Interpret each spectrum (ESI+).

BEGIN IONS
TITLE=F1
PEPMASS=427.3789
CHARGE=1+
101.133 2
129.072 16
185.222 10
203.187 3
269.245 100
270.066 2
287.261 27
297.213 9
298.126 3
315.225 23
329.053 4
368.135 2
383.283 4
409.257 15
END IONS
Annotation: Tentative composition C26H51O4+. Much of the strong signal is not assigned to this ion. Eluted at 1.5 min.

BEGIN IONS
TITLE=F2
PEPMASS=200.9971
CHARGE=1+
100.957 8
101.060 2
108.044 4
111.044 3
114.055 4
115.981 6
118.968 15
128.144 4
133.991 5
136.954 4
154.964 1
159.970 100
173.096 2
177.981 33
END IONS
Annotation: Likely inorganic or metal-containing ion. Eluted at 1.8 min.

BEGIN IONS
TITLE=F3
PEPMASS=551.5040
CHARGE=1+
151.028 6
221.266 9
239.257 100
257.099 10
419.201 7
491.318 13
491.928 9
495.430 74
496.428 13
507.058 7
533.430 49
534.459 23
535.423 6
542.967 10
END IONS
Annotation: Composition C35H67O4+; not identified further. A better scan would help confirm this. Eluted at 1.8 min.

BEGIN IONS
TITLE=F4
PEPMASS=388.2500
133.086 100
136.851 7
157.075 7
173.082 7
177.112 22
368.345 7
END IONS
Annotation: Tentative formulas, best first: C23H34NO4+, score 0.22. Eluted at 1.9 min.

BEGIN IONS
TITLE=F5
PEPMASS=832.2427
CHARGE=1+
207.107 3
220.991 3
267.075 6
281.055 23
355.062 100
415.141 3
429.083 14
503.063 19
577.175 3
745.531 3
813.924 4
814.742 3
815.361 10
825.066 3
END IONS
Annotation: Likely siloxane background ion. A better scan would help confirm this. Eluted at 2.0 min.

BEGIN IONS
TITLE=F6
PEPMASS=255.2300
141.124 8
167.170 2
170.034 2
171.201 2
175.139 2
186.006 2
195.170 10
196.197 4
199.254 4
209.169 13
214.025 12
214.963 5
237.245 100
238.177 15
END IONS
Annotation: Tentative composition C16H31O2+. A better scan would help confirm this. Much of the strong signal is not assigned to this ion. Eluted at 2.1 min.

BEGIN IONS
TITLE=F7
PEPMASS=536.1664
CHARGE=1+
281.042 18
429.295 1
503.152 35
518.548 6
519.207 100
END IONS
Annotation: Likely siloxane background ion. A better scan would help confirm this. Eluted at 2.2 min.

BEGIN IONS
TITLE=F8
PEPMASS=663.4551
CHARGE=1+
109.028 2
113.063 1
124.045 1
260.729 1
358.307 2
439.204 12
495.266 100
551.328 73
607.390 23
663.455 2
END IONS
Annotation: [M+H]+ of C42H63O4P, probably Tris(2,4-di-tert-butylphenyl)phosphate, CC(C)(C)c1ccc(OP(=O)(Oc2ccc(C(C)(C)C)cc2C(C)(C)C)Oc2ccc(C(C)(C)C)cc2C(C)(C)C)c(C(C)(C)C)c1. Eluted at 2.3 min.
Possible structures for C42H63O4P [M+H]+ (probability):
- Tris(2,4-di-tert-butylphenyl)phosphate, CC(C)(C)c1ccc(OP(=O)(Oc2ccc(C(C)(C)C)cc2C(C)(C)C)Oc2ccc(C(C)(C)C)cc2C(C)(C)C)c(C(C)(C)C)c1, p=0.80
- tris(3,5-ditert-butylphenyl) phosphate, CC(C)(C)c1cc(OP(=O)(Oc2cc(C(C)(C)C)cc(C(C)(C)C)c2)Oc2cc(C(C)(C)C)cc(C(C)(C)C)c2)cc(C(C)(C)C)c1, p=0.04
- none of these, p=0.16
Peak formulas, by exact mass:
- 439.204: C26H32O4P+
- 495.266: C30H40O4P+
- 551.328: C34H48O4P+
- 607.390: C38H56O4P+
- 663.455: C42H64O4P+ (precursor)

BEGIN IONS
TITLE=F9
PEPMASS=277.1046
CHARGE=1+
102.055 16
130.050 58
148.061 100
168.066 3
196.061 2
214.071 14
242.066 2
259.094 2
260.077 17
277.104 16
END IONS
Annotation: Low-mass fragments fit 130.050 C5H8NO3+, 102.055 C4H8NO2+. Eluted at 2.4 min.

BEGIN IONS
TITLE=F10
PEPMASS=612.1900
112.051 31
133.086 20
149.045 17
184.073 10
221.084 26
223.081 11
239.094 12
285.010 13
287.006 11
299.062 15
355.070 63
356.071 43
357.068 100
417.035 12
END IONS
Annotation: Tentative composition C27H34NO15+. Eluted at 2.5 min.
Peak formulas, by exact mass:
- 133.086: C6H13O3+
- 149.045: C5H9O5+
- 223.081: C8H15O7+
- 285.010: C7H9O12+
- 299.062: C9H15O11+
- 355.070: C8H19O15+
- 357.068: C11H17O13+

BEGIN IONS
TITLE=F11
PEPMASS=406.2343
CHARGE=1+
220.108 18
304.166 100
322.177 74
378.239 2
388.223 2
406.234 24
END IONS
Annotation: Tentative formulas, best first: C19H37NO6P+, score 0.71; C21H32N3O5+, score 0.20. Top candidate: [M+H]+ of C19H36NO6P. If C19H37NO6P+: peaks explained: 322.177 C14H29NO5P+, 304.166 C14H27NO4P+, 220.108 C9H19NO3P+. Eluted at 2.7 min.

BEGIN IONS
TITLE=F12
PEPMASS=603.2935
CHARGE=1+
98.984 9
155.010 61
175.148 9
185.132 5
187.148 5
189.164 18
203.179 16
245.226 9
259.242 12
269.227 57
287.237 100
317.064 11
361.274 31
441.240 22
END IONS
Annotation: Tentative composition C29H48O11P+. Eluted at 2.7 min.
Peak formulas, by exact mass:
- 98.984: H4O4P+
- 155.010: C3H8O5P+
- 175.148: C13H19+
- 185.132: C14H17+
- 187.148: C14H19+
- 189.164: C14H21+
- 203.179: C15H23+
- 245.226: C18H29+
- 259.242: C19H31+
- 269.227: C20H29+
- 287.237: C20H31O+
- 361.274: C23H37O3+
- 441.240: C23H38O6P+

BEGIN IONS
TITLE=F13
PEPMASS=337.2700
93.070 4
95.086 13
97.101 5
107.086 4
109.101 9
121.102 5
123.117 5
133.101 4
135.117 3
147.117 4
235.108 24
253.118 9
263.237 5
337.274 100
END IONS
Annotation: Composition C21H37O3+; not identified further. Eluted at 2.8 min.
Peak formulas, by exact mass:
- 93.070: C7H9+
- 95.086: C7H11+
- 97.101: C7H13+
- 107.086: C8H11+
- 109.101: C8H13+
- 121.102: C9H13+
- 123.117: C9H15+
- 133.101: C10H13+
- 135.117: C10H15+
- 147.117: C11H15+
- 263.237: C18H31O+
- 337.274: C21H37O3+ (precursor)

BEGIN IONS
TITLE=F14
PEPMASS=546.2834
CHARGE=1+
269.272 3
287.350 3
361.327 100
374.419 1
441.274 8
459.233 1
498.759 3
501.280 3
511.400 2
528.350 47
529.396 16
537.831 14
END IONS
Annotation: Composition C26H45NO9P+; not identified further. A better scan would help confirm this. Much of the strong signal is not assigned to this ion. Eluted at 2.8 min.

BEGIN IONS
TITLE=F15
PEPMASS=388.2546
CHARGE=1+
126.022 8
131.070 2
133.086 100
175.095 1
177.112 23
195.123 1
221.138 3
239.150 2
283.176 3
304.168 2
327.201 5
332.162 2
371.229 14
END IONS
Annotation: [M+NH4]+ of C16H34O9; probably Octaethylene glycol, OCCOCCOCCOCCOCCOCCOCCOCCO or a near isomer. Class: Organooxygen compounds. Eluted at 2.9 min.
Possible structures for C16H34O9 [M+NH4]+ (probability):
- Octaethylene glycol, OCCOCCOCCOCCOCCOCCOCCOCCO, p=0.46
- none of these, p=0.54
Peak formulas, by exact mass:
- 133.086: C6H13O3+
- 177.112: C8H17O4+
- 327.201: C14H31O8+
- 371.229: C16H35O9+

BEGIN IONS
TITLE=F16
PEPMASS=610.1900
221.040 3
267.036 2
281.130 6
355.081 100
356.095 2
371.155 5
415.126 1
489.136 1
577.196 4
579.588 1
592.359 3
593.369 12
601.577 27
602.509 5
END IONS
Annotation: Tentative formulas, best first: C29H33NNaO12+, score 0.13. Eluted at 3.5 min.

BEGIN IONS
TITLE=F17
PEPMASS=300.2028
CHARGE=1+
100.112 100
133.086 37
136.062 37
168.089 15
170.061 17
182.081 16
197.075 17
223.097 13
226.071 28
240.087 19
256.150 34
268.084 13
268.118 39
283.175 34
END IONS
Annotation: Precursor loses NH3 to 283.175. Low-mass fragments fit 100.112 C6H14N+. Eluted at 3.6 min.

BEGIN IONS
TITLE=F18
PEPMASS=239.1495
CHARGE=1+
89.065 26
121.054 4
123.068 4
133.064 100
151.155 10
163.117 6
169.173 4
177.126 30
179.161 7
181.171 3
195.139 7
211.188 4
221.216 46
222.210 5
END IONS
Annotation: Tentative composition C10H23O6+. A better scan would help confirm this. Much of the strong signal is not assigned to this ion. Eluted at 3.7 min.

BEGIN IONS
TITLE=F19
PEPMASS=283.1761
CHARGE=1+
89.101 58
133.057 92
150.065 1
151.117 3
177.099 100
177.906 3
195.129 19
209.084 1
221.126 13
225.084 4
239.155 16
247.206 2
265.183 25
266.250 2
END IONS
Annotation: Composition C12H27O7+; not identified further. A better scan would help confirm this. Much of the strong signal is not assigned to this ion. Eluted at 3.7 min.

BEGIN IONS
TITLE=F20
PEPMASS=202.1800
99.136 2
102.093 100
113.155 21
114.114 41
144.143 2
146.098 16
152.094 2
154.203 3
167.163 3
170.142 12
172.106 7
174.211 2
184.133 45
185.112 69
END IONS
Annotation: Tentative composition C11H24NO2+. Much of the strong signal is not assigned to this ion. Eluted at 3.7 min.

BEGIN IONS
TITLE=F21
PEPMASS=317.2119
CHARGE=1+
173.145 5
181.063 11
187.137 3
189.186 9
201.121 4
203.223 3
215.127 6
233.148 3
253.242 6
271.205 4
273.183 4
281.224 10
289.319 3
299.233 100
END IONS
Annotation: Composition C20H29O3+; not identified further. A better scan would help confirm this. Much of the strong signal is not assigned to this ion. Eluted at 3.8 min.

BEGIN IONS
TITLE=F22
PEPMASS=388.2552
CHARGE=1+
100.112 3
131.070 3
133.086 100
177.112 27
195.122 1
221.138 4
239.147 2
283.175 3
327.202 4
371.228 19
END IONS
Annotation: [M+NH4]+ of C16H34O9; probably Octaethylene glycol, OCCOCCOCCOCCOCCOCCOCCOCCO or a near isomer. Class: Organooxygen compounds. Eluted at 3.9 min.
Possible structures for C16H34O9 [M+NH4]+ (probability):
- Octaethylene glycol, OCCOCCOCCOCCOCCOCCOCCOCCO, p=0.46
- none of these, p=0.54
Peak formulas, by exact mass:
- 133.086: C6H13O3+
- 177.112: C8H17O4+
- 327.202: C14H31O8+
- 371.228: C16H35O9+

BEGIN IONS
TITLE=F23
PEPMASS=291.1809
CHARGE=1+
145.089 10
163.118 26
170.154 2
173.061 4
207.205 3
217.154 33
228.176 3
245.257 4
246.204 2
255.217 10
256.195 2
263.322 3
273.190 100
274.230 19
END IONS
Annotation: Tentative composition C14H27O6+. Another ion of the same compound would help confirm this. Much of the strong signal is not assigned to this ion. Eluted at 3.9 min.

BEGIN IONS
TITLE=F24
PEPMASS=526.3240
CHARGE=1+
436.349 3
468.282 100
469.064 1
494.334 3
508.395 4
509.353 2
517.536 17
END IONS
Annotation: Tentative formulas, best first: C24H48NO11+, score 0.08. Eluted at 4.0 min.

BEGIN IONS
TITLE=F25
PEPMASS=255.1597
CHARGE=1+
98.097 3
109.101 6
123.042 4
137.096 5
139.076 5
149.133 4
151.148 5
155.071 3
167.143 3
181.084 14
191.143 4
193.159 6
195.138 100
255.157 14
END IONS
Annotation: Likely formula C14H22O4 ([M+H]+, ion C14H23O4+). Eluted at 4.0 min.
Peak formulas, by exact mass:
- 109.101: C8H13+
- 137.096: C9H13O+
- 139.076: C8H11O2+
- 151.148: C11H19+
- 193.159: C13H21O+
- 195.138: C12H19O2+
- 255.157: C14H23O4+ (precursor)

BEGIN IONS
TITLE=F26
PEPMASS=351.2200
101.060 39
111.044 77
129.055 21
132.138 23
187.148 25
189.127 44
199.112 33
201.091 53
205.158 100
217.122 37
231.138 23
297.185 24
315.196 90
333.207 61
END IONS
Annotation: Low-mass fragments fit 132.138 C7H18NO+. Eluted at 4.1 min.

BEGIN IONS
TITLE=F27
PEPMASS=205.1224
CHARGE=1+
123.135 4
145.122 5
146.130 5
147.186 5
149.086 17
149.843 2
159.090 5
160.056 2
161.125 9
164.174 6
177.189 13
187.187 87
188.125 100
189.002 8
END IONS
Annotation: Composition C13H17O2+; not identified further. May be an in-source fragment. Much of the strong signal is not assigned to this ion. Eluted at 4.2 min.

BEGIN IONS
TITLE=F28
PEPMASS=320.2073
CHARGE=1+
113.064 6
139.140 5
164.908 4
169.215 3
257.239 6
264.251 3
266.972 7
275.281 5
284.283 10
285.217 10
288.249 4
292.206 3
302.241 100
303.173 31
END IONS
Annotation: Tentative composition C15H30NO6+. A better scan would help confirm this. Much of the strong signal is not assigned to this ion. Eluted at 4.2 min.

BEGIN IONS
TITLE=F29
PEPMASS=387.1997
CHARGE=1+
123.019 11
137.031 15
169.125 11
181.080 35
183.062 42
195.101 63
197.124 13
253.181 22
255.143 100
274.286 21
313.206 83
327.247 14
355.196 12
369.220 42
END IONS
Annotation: Tentative composition C17H32NaO8+. A better scan would help confirm this. Eluted at 4.2 min.

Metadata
Source: Mus musculus; MERS coronavirus
MS platform: LTQ Orbitrap Velos
Study design: Lipidomics of lungs from hDPP4 transgenic mice infected with mouse-adapted icMERS-CoV at two doses, compared with mock-infected controls, sampled on days 2, 4 and 7. The study is part of a multi-omics compendium of host responses to viral infection.
Strain: C57BL/6J-hDPP4
Treatment: icMERS-CoV MA1 infection, 5x10^4 pfu
Method: lipidomics LC-MS/MS positive mode, LTQ Orbitrap Velos, HSS T3
Dose: 5x10^4 pfu
Material: lung
Time: day 2
Dataset: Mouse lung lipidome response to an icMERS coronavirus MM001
